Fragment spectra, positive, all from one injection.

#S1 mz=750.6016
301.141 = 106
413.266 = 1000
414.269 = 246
Formula candidates: C41H85NO8P+ (score 0.55, explains 65%). The first would be C41H84NO8P as [M+H]+. If C41H85NO8P+: main product ions: 413.266 C19H42O7P+, 301.141 C11H26O7P+. RT 1069 s.

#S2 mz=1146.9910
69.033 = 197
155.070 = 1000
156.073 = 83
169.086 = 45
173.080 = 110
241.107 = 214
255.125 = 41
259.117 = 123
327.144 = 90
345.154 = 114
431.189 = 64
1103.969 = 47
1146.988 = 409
Low-mass fragments fit 155.070 C8H11O3+, 69.033 C4H5O+. RT 963 s.

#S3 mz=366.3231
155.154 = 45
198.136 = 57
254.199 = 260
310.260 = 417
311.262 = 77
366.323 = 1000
Neutral losses: C4H8 to 310.260. Low-mass fragments fit 155.154 C9H19N2+. RT 1036 s.

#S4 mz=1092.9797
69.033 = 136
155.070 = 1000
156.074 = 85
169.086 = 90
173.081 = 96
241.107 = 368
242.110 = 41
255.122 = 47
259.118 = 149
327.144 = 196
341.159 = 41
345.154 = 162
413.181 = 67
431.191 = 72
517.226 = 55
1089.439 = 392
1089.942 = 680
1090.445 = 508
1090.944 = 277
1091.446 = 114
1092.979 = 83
Low-mass fragments fit 173.081 C8H13O4+, 155.070 C8H11O3+, 69.033 C4H5O+. RT 952 s.

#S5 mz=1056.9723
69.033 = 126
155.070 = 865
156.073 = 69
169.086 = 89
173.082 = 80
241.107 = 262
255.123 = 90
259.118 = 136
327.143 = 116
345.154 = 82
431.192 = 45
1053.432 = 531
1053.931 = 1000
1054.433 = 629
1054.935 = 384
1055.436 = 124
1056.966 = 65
Low-mass fragments fit 173.082 C9H9N4+, 155.070 C8H11O3+, 69.033 C4H5O+. RT 955 s.

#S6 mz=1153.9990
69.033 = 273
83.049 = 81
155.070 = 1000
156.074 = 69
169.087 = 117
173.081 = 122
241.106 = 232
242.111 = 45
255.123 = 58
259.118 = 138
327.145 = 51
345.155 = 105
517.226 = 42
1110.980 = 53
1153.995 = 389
Low-mass fragments fit 155.070 C8H11O3+, 83.049 C5H7O+, 69.033 C4H5O+. RT 974 s.

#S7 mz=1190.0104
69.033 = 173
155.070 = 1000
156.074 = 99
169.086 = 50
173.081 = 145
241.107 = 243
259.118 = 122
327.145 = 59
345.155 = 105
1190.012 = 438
Low-mass fragments fit 169.086 C9H13O3+, 155.070 C8H11O3+, 69.033 C4H5O+. RT 973 s.

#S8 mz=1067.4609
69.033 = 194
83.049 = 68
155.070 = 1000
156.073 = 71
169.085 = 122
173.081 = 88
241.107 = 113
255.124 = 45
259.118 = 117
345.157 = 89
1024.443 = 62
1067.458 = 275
Low-mass fragments fit 173.081 C8H13O4+, 155.070 C8H11O3+, 69.033 C4H5O+. RT 955 s.

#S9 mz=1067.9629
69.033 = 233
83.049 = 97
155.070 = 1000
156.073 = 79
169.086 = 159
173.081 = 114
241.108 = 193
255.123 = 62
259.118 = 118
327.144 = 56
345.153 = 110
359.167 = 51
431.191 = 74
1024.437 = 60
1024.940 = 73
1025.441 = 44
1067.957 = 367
Low-mass fragments fit 169.086 C9H13O3+, 155.070 C8H11O3+, 83.049 C5H7O+, 69.033 C4H5O+. RT 954 s.

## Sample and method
Source: Burkholderia cenocepacia
Mass spectrometer: impact II
Genotype: hmgA mutant (pyomelanin-producing)
Method: positive mode, impact II
Strain: K56-2
Medium: synthetic CF sputum medium (SCFM2)
Data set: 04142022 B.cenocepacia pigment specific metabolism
